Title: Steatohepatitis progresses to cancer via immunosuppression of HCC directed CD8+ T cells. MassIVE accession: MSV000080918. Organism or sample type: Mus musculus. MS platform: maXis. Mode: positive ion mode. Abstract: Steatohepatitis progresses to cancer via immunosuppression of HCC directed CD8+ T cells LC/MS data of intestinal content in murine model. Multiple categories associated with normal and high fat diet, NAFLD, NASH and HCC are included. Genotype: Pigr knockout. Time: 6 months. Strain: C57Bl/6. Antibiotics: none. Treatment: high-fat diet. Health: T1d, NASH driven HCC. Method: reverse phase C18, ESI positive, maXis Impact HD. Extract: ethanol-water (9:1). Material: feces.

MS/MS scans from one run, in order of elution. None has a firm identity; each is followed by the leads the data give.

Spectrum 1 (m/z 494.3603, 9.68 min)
84.047 | 2.9
142.029 | 4.4
155.014 | 9.6
322.344 | 30.5 "C22H44N+"
323.349 | 11.7
340.358 | 10.9 "C22H46NO+"
341.362 | 8.0
350.761 | 2.8
420.321 | 8.7 "C22H47NO4P+ (C3H6O2 lost)"
453.327 | 3.7
475.374 | 3.6
476.359 | 4.7
478.371 | 4.4
494.361 | 100.0 "precursor"
-> Ion formula probably C25H53NO6P+.

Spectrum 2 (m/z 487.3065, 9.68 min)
99.048 | 10.4
109.101 | 16.2 "C8H13+"
121.102 | 15.7 "C9H13+"
131.085 | 9.7 "C10H11+"
197.080 | 100.0 "C10H13O4+"
198.087 | 13.5
231.099 | 9.9
237.114 | 19.1 "C13H17O4+"
277.140 | 9.2
469.304 | 17.1
484.401 | 10.9
485.331 | 17.1
485.363 | 14.8
487.309 | 84.6 "precursor"
-> Ion formula C29H43O6+; adduct and structure open. This scan alone may not settle the call.
Chance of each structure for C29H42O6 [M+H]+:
  12% Kendomycin, CC1=CC(C)CCC2OC(C3=C(O)C(=O)C(C)=C4OC(O)(C=C43)C(C)CC(C)C1)C(C)C(O)C2C
  88% none of these

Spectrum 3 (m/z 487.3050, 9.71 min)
81.069 | 11.2 "C6H9+"
161.130 | 8.1
197.079 | 100.0 "C10H13O4+"
219.100 | 8.2 "C13H15O3+"
221.077 | 9.0
236.099 | 8.2
237.110 | 16.4 "C13H17O4+"
237.181 | 6.6
275.127 | 10.5 "C16H19O4+"
429.312 | 6.6
469.288 | 14.0
485.316 | 12.6
485.372 | 8.4
487.310 | 47.1 "precursor"
-> Ion formula probably C29H43O6+.

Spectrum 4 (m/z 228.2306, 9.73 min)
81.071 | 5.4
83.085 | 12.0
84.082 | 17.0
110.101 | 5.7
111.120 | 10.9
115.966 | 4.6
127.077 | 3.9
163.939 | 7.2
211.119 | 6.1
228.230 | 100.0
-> Ion formula probably C14H30NO+.

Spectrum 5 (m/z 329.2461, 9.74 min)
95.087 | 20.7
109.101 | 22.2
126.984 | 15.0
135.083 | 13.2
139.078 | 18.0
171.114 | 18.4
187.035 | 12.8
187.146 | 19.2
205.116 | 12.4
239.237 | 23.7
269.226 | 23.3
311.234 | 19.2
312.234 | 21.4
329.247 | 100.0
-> Ion formula C22H33O2+; adduct and structure open.

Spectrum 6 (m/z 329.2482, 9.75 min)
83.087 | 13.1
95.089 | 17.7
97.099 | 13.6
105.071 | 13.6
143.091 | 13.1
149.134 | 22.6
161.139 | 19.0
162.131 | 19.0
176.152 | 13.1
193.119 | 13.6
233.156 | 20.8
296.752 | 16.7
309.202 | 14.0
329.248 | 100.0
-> Ion formula C22H33O2+; adduct and structure open. This scan alone may not settle the call. Some main peaks are unassigned, so the spectrum may be mixed.

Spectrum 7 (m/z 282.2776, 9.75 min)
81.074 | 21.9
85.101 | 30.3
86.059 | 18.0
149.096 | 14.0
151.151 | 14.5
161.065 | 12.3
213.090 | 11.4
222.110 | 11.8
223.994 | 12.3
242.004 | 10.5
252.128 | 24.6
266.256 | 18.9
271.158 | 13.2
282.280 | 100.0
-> Ion formula probably C18H36NO+. Some main peaks are unassigned, so the spectrum may be mixed.

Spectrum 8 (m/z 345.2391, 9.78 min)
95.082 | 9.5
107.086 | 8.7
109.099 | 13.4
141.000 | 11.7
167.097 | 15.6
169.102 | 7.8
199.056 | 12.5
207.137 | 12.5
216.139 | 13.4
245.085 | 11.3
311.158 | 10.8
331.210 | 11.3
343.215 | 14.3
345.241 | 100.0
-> Ion formula probably C22H33O3+. This scan alone may not settle the call.

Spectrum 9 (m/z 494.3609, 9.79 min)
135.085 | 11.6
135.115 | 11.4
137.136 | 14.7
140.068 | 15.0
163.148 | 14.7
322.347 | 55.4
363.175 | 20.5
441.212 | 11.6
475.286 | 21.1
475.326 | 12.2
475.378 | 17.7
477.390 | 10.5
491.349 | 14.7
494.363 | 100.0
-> Ion formula probably C25H53NO6P+. This scan alone may not settle the call.

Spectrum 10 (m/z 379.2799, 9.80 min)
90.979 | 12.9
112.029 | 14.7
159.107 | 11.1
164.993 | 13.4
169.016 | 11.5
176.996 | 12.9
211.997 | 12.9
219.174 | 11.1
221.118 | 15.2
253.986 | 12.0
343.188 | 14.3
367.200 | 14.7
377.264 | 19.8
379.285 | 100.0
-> Ion formula probably C21H40NaO4+. This scan alone may not settle the call.

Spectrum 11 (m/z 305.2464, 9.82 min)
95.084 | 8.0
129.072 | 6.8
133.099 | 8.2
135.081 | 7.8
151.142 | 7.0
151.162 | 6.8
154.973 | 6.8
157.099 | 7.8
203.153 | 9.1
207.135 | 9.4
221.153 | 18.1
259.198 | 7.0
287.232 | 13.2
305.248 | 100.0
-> Ion formula probably C20H33O2+.

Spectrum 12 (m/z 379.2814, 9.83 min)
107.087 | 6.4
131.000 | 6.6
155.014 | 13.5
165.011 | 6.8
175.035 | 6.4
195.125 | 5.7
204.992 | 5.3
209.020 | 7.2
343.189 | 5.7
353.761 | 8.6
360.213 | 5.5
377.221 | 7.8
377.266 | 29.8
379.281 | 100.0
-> Ion formula probably C21H40NaO4+. This scan alone may not settle the call.

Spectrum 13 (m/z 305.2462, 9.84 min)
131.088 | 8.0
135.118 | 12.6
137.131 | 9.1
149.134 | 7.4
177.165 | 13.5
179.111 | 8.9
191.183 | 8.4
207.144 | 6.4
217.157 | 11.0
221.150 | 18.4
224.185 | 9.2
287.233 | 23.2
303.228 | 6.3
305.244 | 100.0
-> Fragments with one fitting formula: 149.134 C11H17+, 135.118 C10H15+. No confident formula. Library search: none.

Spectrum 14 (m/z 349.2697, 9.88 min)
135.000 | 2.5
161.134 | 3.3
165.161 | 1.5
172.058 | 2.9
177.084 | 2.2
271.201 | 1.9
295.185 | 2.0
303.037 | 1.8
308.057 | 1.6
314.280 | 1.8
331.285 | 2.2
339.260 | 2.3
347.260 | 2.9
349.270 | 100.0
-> Ion formula probably C22H37O3+. This scan alone may not settle the call.

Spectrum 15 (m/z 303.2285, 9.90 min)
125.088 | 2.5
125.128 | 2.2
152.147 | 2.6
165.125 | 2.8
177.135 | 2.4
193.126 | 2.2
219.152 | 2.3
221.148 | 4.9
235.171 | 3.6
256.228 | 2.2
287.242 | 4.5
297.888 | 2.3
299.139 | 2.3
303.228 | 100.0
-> Ion formula C18H32NaO2+; adduct and structure open. Another ion of the same compound would help confirm this.

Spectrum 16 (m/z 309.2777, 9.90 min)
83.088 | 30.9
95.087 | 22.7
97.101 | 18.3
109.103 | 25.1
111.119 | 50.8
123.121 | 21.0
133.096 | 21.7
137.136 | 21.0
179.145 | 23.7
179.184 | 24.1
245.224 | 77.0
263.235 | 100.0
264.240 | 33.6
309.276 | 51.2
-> Ion formula C20H37O2+; adduct and structure open.

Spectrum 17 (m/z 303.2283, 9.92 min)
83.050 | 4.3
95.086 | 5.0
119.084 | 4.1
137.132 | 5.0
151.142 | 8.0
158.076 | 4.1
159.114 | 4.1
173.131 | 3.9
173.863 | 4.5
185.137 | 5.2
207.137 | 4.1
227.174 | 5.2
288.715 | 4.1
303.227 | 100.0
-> Ion formula C18H32NaO2+; adduct and structure open. Another ion of the same compound would help confirm this.

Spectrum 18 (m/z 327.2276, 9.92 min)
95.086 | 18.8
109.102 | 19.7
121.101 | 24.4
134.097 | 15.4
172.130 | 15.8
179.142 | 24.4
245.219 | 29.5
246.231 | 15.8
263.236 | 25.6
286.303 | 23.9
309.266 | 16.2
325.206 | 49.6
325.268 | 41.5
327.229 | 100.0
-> Ion formula probably C20H32NaO2+. Another ion of the same compound would help confirm this.

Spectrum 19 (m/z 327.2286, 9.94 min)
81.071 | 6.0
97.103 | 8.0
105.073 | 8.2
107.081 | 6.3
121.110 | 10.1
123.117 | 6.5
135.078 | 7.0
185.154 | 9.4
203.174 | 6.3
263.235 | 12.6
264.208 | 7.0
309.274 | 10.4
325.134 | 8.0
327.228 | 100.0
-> Ion formula probably C20H32NaO2+. Another ion of the same compound would help confirm this.

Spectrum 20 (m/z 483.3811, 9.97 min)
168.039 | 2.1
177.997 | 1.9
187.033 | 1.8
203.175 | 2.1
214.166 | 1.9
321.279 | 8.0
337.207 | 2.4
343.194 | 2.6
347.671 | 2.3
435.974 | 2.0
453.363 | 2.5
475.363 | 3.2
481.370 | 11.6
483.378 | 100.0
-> Ion formula C30H52NaO3+; adduct and structure open. This scan alone may not settle the call.

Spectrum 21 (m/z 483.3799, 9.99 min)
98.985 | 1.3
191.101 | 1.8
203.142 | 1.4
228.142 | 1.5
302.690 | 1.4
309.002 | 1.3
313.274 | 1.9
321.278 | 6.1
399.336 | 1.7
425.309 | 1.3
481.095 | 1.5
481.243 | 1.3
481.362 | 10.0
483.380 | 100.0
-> Ion formula C30H52NaO3+; adduct and structure open. This scan alone may not settle the call.

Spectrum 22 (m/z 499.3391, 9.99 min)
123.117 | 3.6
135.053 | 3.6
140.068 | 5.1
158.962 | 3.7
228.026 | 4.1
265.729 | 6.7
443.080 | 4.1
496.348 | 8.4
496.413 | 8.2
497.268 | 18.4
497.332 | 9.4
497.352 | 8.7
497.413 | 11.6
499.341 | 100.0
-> Ion formula probably C29H48NaO5+. Another ion of the same compound would help confirm this.

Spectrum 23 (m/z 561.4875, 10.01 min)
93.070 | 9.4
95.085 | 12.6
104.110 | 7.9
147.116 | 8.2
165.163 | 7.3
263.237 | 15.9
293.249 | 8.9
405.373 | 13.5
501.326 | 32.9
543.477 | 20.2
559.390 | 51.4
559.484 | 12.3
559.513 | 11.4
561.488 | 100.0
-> Precursor loses H2O to 543.477. Fragments with one fitting formula: 93.070 C7H9+. No confident formula. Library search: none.

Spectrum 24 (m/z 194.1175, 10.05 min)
84.045 | 5.6 "C4H6NO+"
135.043 | 55.8 "C8H7O2+ (C3H9N lost)"
136.036 | 3.3
151.935 | 5.3
152.118 | 6.7
170.926 | 5.6
172.986 | 6.4
183.996 | 10.3
194.118 | 100.0 "precursor"
-> Ion formula probably C11H16NO2+.

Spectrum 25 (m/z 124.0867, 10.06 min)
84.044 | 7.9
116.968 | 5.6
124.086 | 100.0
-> Ion formula probably C6H10N3+. This scan alone may not settle the call.

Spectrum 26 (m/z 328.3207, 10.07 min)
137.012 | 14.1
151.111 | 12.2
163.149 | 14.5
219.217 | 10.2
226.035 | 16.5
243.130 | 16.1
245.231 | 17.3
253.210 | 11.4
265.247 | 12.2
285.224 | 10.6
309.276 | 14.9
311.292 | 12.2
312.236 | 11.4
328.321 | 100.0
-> Ion formula probably C20H42NO2+.

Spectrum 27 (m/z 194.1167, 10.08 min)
109.098 | 7.8
113.939 | 9.6
135.044 | 28.8 "C8H7O2+ (C3H9N lost)"
136.047 | 3.9
149.080 | 5.2
165.983 | 2.9
194.117 | 100.0 "precursor"
-> Ion formula probably C11H16NO2+.

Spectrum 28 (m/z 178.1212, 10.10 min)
91.058 | 22.8
109.058 | 6.7
119.050 | 35.3 "C8H7O+ (C3H9N lost)"
178.121 | 100.0 "precursor"
-> Ion formula probably C11H16NO+.

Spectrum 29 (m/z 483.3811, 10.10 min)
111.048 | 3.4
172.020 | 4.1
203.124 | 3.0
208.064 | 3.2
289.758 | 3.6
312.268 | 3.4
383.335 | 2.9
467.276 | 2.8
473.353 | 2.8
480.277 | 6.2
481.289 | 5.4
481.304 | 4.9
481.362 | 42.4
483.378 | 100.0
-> Ion formula C30H52NaO3+; adduct and structure open. This scan alone may not settle the call.
